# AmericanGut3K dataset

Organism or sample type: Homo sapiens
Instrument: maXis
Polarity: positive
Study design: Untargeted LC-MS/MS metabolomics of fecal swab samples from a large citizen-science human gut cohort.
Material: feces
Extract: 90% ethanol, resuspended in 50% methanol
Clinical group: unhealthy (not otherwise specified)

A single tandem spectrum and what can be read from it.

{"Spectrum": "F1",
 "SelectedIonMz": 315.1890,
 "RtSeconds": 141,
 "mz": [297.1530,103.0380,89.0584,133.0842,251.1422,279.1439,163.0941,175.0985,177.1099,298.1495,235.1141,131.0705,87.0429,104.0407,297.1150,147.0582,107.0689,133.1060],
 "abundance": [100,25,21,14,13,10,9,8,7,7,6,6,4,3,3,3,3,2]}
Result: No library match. No formula scored well. Low-mass fragments fit 131.0705 C6H11O3+, 103.0380 C4H7O3+.
